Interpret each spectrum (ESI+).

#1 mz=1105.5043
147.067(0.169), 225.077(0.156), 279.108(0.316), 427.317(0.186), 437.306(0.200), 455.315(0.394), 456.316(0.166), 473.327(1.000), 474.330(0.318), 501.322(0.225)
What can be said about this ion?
Fragments: 501.322 C30H45O6+, 437.306 C29H41O3+, 279.108 C11H19O8+. Ion formula probably C52H81O25+. It comes off at 4.2 min.

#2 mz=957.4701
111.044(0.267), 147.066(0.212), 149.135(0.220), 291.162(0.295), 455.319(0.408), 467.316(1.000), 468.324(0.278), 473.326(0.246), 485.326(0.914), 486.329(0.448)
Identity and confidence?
Assigned ions: 455.319 C29H43O4+, 291.162 C17H23O4+. Ion formula probably C47H73O20+. It comes off at 4.2 min.

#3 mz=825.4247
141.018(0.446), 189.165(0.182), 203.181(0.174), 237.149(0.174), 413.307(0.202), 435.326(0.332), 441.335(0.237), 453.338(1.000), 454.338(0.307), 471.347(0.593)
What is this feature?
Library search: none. No formula scored well. It comes off at 4.2 min.

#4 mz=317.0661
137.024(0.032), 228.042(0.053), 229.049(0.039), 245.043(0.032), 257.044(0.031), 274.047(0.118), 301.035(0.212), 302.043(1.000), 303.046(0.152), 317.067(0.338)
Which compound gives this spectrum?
Ion formula C16H13O7+; adduct and structure open. Likely class: Flavonoids. This scan alone may not settle the call. It comes off at 4.2 min.

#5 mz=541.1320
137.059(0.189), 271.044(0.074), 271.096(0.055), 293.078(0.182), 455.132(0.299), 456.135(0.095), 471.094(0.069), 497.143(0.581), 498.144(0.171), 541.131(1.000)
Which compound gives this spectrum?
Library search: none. No formula scored well. Losses from the precursor: CO2 to 497.143, C3H2O3 to 455.132. It comes off at 4.4 min.

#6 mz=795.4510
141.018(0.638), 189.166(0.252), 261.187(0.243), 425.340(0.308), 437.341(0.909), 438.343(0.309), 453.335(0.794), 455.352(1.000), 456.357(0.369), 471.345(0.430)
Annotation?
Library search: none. No formula scored well. Losses from the precursor: C12H20O10 to 471.345. It comes off at 4.6 min.

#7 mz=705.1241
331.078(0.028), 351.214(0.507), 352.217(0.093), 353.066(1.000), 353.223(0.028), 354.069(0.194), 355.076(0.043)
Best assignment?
Ion formula C38H25O14+; adduct and structure open. Another ion of the same compound would help confirm this. It comes off at 4.6 min.

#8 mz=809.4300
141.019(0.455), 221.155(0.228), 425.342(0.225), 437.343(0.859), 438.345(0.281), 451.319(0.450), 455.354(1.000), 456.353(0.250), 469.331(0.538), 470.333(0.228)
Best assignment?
Ion formula probably C42H65O15+. It comes off at 4.8 min.

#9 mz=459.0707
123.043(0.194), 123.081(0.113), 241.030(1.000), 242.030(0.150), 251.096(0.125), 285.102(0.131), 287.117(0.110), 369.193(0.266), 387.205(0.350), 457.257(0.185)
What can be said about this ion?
[2M+Na]+ of C12H10O2S, probably Diphenylsulfone, O=S(=O)(c1ccccc1)c1ccccc1. Likely class: Benzene and substituted derivatives. Another ion of the same compound would help confirm this. It comes off at 4.9 min.

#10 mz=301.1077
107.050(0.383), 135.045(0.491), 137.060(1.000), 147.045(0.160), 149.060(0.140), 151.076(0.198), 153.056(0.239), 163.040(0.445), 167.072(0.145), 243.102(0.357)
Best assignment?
Ion C17H17O5+, likely [M+H]+ of C17H16O5; structure open. Likely class: Isoflavonoids. This scan alone may not settle the call. It comes off at 5.0 min.
Chance of each structure for C17H16O5 [M+H]+: COc1ccc(C2COc3cc(O)ccc3C2=O)c(OC)c1 0.10 | not listed 0.90

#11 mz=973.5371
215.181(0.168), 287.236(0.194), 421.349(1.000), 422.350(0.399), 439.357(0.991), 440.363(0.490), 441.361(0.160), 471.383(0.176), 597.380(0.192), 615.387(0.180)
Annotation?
Ion formula C49H81O19+; adduct and structure open. This scan alone may not settle the call. It comes off at 5.0 min.

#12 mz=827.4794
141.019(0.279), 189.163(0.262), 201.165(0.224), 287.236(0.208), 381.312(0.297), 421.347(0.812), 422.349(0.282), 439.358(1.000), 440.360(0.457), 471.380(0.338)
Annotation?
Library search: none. No formula scored well. It comes off at 5.1 min.

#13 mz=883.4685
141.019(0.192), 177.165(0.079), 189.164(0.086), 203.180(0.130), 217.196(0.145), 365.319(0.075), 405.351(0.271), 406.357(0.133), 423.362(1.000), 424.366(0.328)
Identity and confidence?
Main product ions: 217.196 C16H25+, 203.180 C15H23+, 189.164 C14H21+, 141.019 C6H5O4+. Ion C45H71O17+, likely [M+H]+ of C45H70O17; structure open. It comes off at 5.2 min.

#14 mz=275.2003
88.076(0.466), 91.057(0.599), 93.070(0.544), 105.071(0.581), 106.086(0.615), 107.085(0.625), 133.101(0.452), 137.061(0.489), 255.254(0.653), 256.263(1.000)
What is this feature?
Assigned ions: 137.061 C8H9O2+, 107.085 C8H11+, 105.071 C8H9+, 93.070 C7H9+. Ion formula C18H27O2+; adduct and structure open. It comes off at 5.4 min.

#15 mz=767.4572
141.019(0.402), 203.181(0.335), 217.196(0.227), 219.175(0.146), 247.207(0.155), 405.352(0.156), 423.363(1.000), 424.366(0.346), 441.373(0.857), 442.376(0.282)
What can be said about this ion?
Main product ions: 423.363 C30H47O+, 247.207 C17H27O+, 219.175 C15H23O+, 217.196 C16H25+, 203.181 C15H23+, 141.019 C6H5O4+. [M+H]+ of C41H66O13; probably Soyasaponin IV, CC1(C)CC(O)C2(C)CCC3(C)C(=CCC4C5(C)CCC(OC6OC(C(=O)O)C(O)C(O)C6OC6OCC(O)C(O)C6O)C(C)(CO)C5CCC43C)C2C1 or a near isomer. It comes off at 5.4 min.
Chance of each structure for C41H66O13 [M+H]+: Soyasaponin IV, CC1(C)CC(O)C2(C)CCC3(C)C(=CCC4C5(C)CCC(OC6OC(C(=O)O)C(O)C(O)C6OC6OCC(O)C(O)C6O)C(C)(CO)C5CCC43C)C2C1 0.31 | CC1(C)CC(O)C2(C)CCC3(C)C(=CCC4C5(C)CCC(OC6OC(C(=O)O)C(O)C(O)C6OC6OC(CO)C(O)C6O)C(C)(CO)C5CCC43C)C2C1 0.05 | not listed 0.64

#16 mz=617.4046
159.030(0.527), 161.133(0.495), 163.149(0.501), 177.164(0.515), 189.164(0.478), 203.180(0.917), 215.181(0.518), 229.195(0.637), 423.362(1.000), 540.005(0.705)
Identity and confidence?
Main product ions: 215.181 C16H23+, 203.180 C15H23+, 177.164 C13H21+, 163.149 C12H19+, 161.133 C12H17+, 159.030 C6H7O5+. Ion formula C36H57O8+; adduct and structure open. It comes off at 5.4 min.
Chance of each structure for C36H58O9 [M+H-H2O]+: soyasapogenol B 3-O-beta-glucuronide, CC1(C)CC(O)C2(C)CCC3(C)C(=CCC4C5(C)CCC(OC6OC(C(=O)O)C(O)C(O)C6O)C(C)(CO)C5CCC43C)C2C1 0.22 | not listed 0.78

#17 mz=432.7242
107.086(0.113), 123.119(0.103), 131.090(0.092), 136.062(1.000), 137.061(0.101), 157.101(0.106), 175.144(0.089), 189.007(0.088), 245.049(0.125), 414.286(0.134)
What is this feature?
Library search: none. No formula scored well. Fragments with one fitting formula: 157.101 C12H13+, 107.086 C8H11+. It comes off at 5.4 min.

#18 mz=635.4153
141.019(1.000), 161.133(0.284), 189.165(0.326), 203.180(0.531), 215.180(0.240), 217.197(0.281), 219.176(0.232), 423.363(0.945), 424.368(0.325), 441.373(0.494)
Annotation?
Peaks explained: 203.180 C15H23+, 189.165 C14H21+, 161.133 C12H17+, 141.019 C6H5O4+. Ion C36H59O9+, likely [M+H]+ of C36H58O9; structure open. It comes off at 5.4 min.
Chance of each structure for C36H58O9 [M+H]+: soyasapogenol B 3-O-beta-glucuronide, CC1(C)CC(O)C2(C)CCC3(C)C(=CCC4C5(C)CCC(OC6OC(C(=O)O)C(O)C(O)C6O)C(C)(CO)C5CCC43C)C2C1 0.17 | not listed 0.83

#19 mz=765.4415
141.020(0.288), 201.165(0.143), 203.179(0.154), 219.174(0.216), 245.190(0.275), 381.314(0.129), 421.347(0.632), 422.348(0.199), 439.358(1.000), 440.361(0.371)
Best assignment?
Fragments: 439.358 C30H47O2+, 421.347 C30H45O+, 141.020 C6H5O4+. Tentatively CC1(C)CC(=O)C2(C)CCC3(C)C(=CCC4C5(C)CCC(OC6OC(C(=O)O)C(O)C(O)C6OC6OCC(O)C(O)C6O)C(C)(CO)C5CCC43C)C2C1 or a related isomer (C41H64O13, [M+H]+). Likely class: Prenol lipids. It comes off at 5.6 min.

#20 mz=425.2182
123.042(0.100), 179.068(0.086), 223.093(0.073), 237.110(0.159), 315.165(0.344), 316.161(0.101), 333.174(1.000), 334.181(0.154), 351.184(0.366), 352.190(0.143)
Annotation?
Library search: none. No formula scored well. It comes off at 6.2 min.

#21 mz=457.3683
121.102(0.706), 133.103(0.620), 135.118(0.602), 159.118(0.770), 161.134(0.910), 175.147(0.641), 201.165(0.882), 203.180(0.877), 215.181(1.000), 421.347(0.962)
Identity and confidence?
Fragments: 215.181 C16H23+, 201.165 C15H21+, 161.134 C12H17+. Ion C30H49O3+, likely [M+H]+ of C30H48O3; structure open. It comes off at 7.1 min.

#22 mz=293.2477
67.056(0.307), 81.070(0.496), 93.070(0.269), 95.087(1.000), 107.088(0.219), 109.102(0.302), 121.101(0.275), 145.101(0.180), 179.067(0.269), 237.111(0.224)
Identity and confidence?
Main product ions: 109.102 C8H13+, 95.087 C7H11+, 81.070 C6H9+. Tentatively the lipid FA 18:3 methyl ester (C19H32O2, [M+H]+). It comes off at 7.4 min.

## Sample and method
Sample origin: Ceratotherium simum simum
Instrument: maXis
Study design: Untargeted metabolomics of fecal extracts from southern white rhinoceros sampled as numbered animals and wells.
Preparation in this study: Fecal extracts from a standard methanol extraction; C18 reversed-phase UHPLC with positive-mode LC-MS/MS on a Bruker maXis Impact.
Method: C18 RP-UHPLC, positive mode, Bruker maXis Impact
Extract: methanol
Material: feces
Data set: SD Zoo - TheWilds - Maxis
MassIVE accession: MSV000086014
